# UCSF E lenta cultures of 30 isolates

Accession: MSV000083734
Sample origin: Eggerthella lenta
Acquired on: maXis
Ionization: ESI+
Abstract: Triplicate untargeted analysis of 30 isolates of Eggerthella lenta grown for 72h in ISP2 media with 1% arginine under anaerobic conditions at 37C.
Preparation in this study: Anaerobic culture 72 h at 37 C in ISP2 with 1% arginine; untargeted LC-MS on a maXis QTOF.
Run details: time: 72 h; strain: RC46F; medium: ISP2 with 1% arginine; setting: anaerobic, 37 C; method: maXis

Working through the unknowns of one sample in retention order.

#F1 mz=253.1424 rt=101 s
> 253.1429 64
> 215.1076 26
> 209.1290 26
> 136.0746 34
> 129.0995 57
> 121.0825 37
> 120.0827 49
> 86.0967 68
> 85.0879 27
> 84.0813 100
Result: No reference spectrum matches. No formula scored well. Low-mass fragments fit 86.0967 C5H12N+, 84.0813 C5H10N+.

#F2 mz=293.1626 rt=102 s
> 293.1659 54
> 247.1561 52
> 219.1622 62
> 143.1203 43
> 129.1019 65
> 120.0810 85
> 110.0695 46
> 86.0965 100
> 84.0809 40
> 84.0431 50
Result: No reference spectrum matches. No formula scored well. Precursor loses CH2O2 to 247.1561, C2H2O3 to 219.1622. Low-mass fragments fit 120.0810 C8H10N+, 86.0965 C5H12N+, 84.0809 C5H10N+.

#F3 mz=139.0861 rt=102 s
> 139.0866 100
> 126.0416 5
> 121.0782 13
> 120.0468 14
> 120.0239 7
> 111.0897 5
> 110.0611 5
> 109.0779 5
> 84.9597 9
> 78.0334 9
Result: Ion formula C7H11N2O+; adduct and structure open. A better scan would help confirm this.

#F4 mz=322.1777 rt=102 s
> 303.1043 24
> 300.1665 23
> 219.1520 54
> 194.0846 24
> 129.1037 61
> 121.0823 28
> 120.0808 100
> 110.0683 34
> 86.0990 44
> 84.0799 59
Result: C16H24N3O4+; most likely C16H23N3O4 as [M+H]+. No structure assigned.

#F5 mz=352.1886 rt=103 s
> 249.1670 33
> 223.1112 33 = C16H15O+
> 219.1478 36
> 159.0916 27 = C10H11N2+
> 156.0771 33 = C6H10N3O2+
> 136.0775 62
> 129.1040 28
> 120.0815 100 = C8H10N+
> 86.0986 43
> 84.0807 100 = C5H10N+
Result: C17H26N3O5+; most likely C17H25N3O5 as [M+H]+. No structure assigned. A better scan would help confirm this. (p = 0.75).
Ranked candidates for C17H25N3O5 [M+H]+: 21% Phe-Val-Ser, CC(C)C(NC(=O)C(N)Cc1ccccc1)C(=O)NC(CO)C(=O)O | 11% Phe-Ser-Val, CC(C)C(NC(=O)C(CO)NC(=O)C(N)Cc1ccccc1)C(=O)O | 4% Val-Phe-Ser, CC(C)C(N)C(=O)NC(Cc1ccccc1)C(=O)NC(CO)C(=O)O | 64% not listed

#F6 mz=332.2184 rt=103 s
> 227.1775 19
> 223.0646 15
> 217.1196 18 = C9H17N2O4+
> 199.1826 42
> 185.1682 30
> 129.1018 20 = C6H13N2O+
> 116.0714 14 = C5H10NO2+
> 110.0716 30 = C5H8N3+
> 86.0971 100 = C5H12N+
> 84.0803 14 = C5H10N+
Result: Best ion formula, uncertain: C15H30N3O5+. (p = 0.61).
Ranked candidates for C15H29N3O5 [M+H]+: 14% Ile-Leu-Ser, CCC(C)C(N)C(=O)NC(CC(C)C)C(=O)NC(CO)C(=O)O | 8% Ile-Ser-Ile, CCC(C)C(N)C(=O)NC(CO)C(=O)NC(C(=O)O)C(C)CC | 7% Ile-Val-Thr, CCC(C)C(N)C(=O)NC(C(=O)NC(C(=O)O)C(C)O)C(C)C | 6% Ile-Ile-Ser, CCC(C)C(N)C(=O)NC(C(=O)NC(CO)C(=O)O)C(C)CC | 6% Leu-Ile-Ser, CCC(C)C(NC(=O)C(N)CC(C)C)C(=O)NC(CO)C(=O)O | 59% not listed

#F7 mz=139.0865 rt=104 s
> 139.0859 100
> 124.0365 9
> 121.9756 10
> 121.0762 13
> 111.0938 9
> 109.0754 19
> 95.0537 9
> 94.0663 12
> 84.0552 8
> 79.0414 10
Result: C7H11N2O+; most likely C7H10N2O as [M+H]+. No structure assigned.

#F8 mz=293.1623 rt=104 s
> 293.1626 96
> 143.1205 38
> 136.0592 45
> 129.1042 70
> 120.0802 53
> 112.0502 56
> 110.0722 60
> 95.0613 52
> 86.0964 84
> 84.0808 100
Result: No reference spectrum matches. No formula scored well. Low-mass fragments fit 120.0802 C8H10N+, 112.0502 C4H6N3O+, 95.0613 C5H7N2+, 86.0964 C5H12N+, 84.0808 C5H10N+.

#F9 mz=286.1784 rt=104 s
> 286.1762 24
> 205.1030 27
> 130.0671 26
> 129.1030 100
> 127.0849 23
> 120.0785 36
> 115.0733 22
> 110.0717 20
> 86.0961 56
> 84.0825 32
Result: Best ion formula, uncertain: C13H24N3O4+. A better scan would help confirm this.

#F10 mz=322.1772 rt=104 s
> 219.1480 39
> 195.0770 16 = C9H11N2O3+
> 194.0826 25 = C10H12NO3+
> 188.0693 20
> 175.1155 15
> 129.1045 43
> 120.0814 100 = C8H10N+
> 110.0722 42 = C5H8N3+
> 86.0972 43 = C5H12N+
> 84.0807 18 = C5H10N+
Result: Best ion formula, uncertain: C16H24N3O4+. (p = 0.63)

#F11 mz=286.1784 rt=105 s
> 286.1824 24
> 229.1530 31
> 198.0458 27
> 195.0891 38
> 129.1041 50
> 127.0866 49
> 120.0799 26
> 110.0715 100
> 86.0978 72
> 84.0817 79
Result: Best ion formula, uncertain: C13H24N3O4+. A better scan would help confirm this.

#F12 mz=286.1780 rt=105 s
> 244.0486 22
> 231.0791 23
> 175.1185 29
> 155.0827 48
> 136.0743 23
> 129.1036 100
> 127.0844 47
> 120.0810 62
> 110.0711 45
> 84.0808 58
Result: Best ion formula, uncertain: C13H24N3O4+. A better scan would help confirm this.

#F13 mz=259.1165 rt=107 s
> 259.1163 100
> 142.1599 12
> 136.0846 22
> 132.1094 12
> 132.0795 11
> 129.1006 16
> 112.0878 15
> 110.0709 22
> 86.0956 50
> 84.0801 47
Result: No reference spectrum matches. No formula scored well. Low-mass fragments fit 110.0709 C5H8N3+, 86.0956 C5H12N+, 84.0801 C5H10N+.

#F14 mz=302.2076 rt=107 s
> 300.1689 18
> 259.1113 22
> 199.1799 52 = C11H23N2O+
> 189.1258 27 = C11H15N3+•
> 157.1076 17
> 129.1013 42
> 110.0676 25
> 103.0538 26 = C8H7+
> 86.0968 100 = C5H12N+
> 84.0804 65 = C5H10N+
Result: C14H28N3O4+; most likely C14H27N3O4 as [M+H]+. No structure assigned. A better scan would help confirm this. (p = 0.93)

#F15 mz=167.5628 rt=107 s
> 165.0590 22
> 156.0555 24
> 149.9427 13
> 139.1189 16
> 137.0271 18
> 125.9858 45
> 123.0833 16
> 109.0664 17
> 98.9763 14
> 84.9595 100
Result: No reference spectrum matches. No formula scored well.

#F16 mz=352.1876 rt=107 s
> 219.1490 72 = C13H19N2O+
> 156.0757 31
> 136.0764 49 = C8H10NO+
> 129.1017 41 = C6H13N2O+
> 120.0804 100 = C8H10N+
> 116.0699 32 = C5H10NO2+
> 110.0719 63 = C5H8N3+
> 87.0557 31 = C3H7N2O+
> 86.1000 46
> 84.0822 57
Result: C17H26N3O5+; most likely C17H25N3O5 as [M+H]+. No structure assigned. A better scan would help confirm this. (p = 0.76).
Ranked candidates for C17H25N3O5 [M+H]+: 15% Phe-Val-Ser, CC(C)C(NC(=O)C(N)Cc1ccccc1)C(=O)NC(CO)C(=O)O | 6% Phe-Ser-Val, CC(C)C(NC(=O)C(CO)NC(=O)C(N)Cc1ccccc1)C(=O)O | 3% Val-Phe-Ser, CC(C)C(N)C(=O)NC(Cc1ccccc1)C(=O)NC(CO)C(=O)O | 76% not listed

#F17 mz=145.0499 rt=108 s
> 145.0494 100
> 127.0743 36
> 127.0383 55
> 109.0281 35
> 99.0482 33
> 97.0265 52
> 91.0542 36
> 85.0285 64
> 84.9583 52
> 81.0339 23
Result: Ion formula C6H9O4+; adduct and structure open. A better scan would help confirm this.

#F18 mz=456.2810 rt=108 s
> 454.2761 13
> 373.1754 9
> 244.1309 100
> 147.0765 8 = C5H11N2O3+
> 141.1025 8 = C7H13N2O+
> 130.0497 10 = C5H8NO3+
> 129.1043 10
> 120.0824 9
> 86.0976 15 = C5H12N+
> 84.0795 15
Result: C21H38N5O6+; most likely C21H37N5O6 as [M+H]+. No structure assigned. A better scan would help confirm this. (p = 0.83)

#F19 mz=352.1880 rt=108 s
> 247.1509 54
> 239.1080 32 = C16H15O2+
> 219.1556 32
> 136.0703 46
> 129.1032 32 = C6H13N2O+
> 120.0809 100 = C8H10N+
> 112.0890 39
> 110.0723 66 = C5H8N3+
> 86.0962 60 = C5H12N+
> 84.0806 34 = C5H10N+
Result: C17H26N3O5+; most likely C17H25N3O5 as [M+H]+. No structure assigned. A better scan would help confirm this. (p = 0.76).
Ranked candidates for C17H25N3O5 [M+H]+: 15% Phe-Val-Ser, CC(C)C(NC(=O)C(N)Cc1ccccc1)C(=O)NC(CO)C(=O)O | 6% Phe-Ser-Val, CC(C)C(NC(=O)C(CO)NC(=O)C(N)Cc1ccccc1)C(=O)O | 3% Val-Phe-Ser, CC(C)C(N)C(=O)NC(Cc1ccccc1)C(=O)NC(CO)C(=O)O | 76% not listed

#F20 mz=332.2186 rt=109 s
> 227.1757 36 = C12H23N2O2+
> 219.1326 23
> 217.1151 32
> 199.1831 47
> 185.1648 30 = C10H21N2O+
> 156.0775 23 = C6H10N3O2+
> 129.1040 20
> 110.0691 30
> 86.0972 100 = C5H12N+
> 84.0807 66 = C5H10N+
Result: Best ion formula, uncertain: C15H30N3O5+. (p = 0.60).
Ranked candidates for C15H29N3O5 [M+H]+: 5% Ile-Ile-Ser, CCC(C)C(N)C(=O)NC(C(=O)NC(CO)C(=O)O)C(C)CC | 5% Marimastat, CNC(=O)C(NC(=O)C(CC(C)C)C(O)C(=O)NO)C(C)(C)C | 4% Ile-Leu-Ser, CCC(C)C(N)C(=O)NC(CC(C)C)C(=O)NC(CO)C(=O)O | 4% Leu-Leu-Ser, CC(C)CC(N)C(=O)NC(CC(C)C)C(=O)NC(CO)C(=O)O | 82% not listed

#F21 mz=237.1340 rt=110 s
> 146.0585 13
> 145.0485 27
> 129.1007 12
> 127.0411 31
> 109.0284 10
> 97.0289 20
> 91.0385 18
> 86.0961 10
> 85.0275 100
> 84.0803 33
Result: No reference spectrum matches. No formula scored well. Low-mass fragments fit 91.0385 C3H7O3+, 86.0961 C5H12N+, 84.0803 C5H10N+.

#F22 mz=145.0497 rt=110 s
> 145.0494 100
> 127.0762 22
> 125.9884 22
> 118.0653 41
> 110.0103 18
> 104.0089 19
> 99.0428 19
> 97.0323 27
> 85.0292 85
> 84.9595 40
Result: Ion formula C6H9O4+; adduct and structure open. A better scan would help confirm this.

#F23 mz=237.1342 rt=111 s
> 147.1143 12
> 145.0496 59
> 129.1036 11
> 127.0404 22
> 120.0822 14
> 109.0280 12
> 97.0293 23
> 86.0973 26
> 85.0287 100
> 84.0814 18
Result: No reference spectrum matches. No formula scored well. Low-mass fragments fit 86.0973 C5H12N+, 84.0814 C5H10N+.

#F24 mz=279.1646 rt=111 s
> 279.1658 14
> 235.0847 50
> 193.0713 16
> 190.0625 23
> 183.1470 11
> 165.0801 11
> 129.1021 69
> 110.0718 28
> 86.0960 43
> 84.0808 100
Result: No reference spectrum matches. No formula scored well. Low-mass fragments fit 86.0960 C5H12N+, 84.0808 C5H10N+.

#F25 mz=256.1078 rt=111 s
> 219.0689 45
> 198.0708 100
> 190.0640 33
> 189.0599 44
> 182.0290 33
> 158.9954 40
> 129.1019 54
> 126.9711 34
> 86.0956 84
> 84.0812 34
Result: Best ion formula, uncertain: C14H14N3O2+. May be an in-source fragment. Some main peaks are unassigned, so the spectrum may be mixed.

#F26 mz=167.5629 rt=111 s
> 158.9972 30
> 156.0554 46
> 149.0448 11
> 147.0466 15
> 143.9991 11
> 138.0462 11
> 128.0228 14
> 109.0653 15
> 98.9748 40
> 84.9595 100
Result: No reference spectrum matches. No formula scored well.

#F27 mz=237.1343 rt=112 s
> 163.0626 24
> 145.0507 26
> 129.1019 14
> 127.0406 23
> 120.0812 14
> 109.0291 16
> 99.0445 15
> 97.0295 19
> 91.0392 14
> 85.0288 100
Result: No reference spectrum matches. Ranked ion formulas (unconfirmed): C10H21O6+, score 0.24; C11H17N4O2+, score 0.15. Low-mass fragments fit 120.0812 C8H10N+, 91.0392 C3H7O3+.

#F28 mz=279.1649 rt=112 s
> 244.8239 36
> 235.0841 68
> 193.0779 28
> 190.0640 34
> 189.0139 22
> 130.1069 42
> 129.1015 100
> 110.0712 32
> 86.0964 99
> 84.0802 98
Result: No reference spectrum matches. No formula scored well. Low-mass fragments fit 110.0712 C5H8N3+, 86.0964 C5H12N+, 84.0802 C5H10N+.

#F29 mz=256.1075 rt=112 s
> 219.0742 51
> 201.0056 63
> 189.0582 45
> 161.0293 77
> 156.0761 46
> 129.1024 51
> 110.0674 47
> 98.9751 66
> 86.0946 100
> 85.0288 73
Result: Best ion formula, uncertain: C14H14N3O2+. May be an in-source fragment. Some main peaks are unassigned, so the spectrum may be mixed.

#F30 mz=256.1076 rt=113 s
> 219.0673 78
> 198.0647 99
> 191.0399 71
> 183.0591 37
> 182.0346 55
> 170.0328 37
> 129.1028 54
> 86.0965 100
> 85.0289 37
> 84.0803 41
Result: Best ion formula, uncertain: C14H14N3O2+. May be an in-source fragment. Some main peaks are unassigned, so the spectrum may be mixed.

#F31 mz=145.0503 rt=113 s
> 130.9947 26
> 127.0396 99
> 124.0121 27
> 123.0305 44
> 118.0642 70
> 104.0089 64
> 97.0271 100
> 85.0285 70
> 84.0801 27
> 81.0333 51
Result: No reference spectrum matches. No formula scored well. Precursor loses H2O to 127.0396, C2H4O2 to 85.0285, CH2O2 + H2O to 81.0333. Low-mass fragments fit 127.0396 C6H7O3+, 85.0285 C4H5O2+, 84.0801 C5H10N+.

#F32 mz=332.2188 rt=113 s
> 332.2148 22 = C15H30N3O5+ precursor
> 219.1357 21 = C9H19N2O4+
> 213.1607 22 = C11H21N2O2+
> 199.1801 61 = C11H23N2O+
> 185.1661 50 = C10H21N2O+
> 129.1035 37 = C6H13N2O+
> 116.0716 20 = C5H10NO2+
> 86.0982 100
> 84.0801 50 = C5H10N+
> 84.0458 19
Result: Best ion formula, uncertain: C15H30N3O5+. (p = 0.60).
Ranked candidates for C15H29N3O5 [M+H]+: 19% Ile-Ile-Ser, CCC(C)C(N)C(=O)NC(C(=O)NC(CO)C(=O)O)C(C)CC | 9% Ile-Leu-Ser, CCC(C)C(N)C(=O)NC(CC(C)C)C(=O)NC(CO)C(=O)O | 6% Leu-Ile-Ser, CCC(C)C(NC(=O)C(N)CC(C)C)C(=O)NC(CO)C(=O)O | 6% Ile-Ser-Ile, CCC(C)C(N)C(=O)NC(CO)C(=O)NC(C(=O)O)C(C)CC | 4% Leu-Leu-Ser, CC(C)CC(N)C(=O)NC(CC(C)C)C(=O)NC(CO)C(=O)O | 56% not listed

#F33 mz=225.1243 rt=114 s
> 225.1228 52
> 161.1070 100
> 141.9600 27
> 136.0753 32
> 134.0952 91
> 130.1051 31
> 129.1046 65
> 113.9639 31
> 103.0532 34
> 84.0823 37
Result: Best ion formula, uncertain: C11H17N2O3+.

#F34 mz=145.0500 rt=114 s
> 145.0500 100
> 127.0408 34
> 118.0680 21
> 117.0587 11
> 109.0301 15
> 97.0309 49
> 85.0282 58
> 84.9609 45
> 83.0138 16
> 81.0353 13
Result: Ion formula C6H9O4+; adduct and structure open. A better scan would help confirm this.
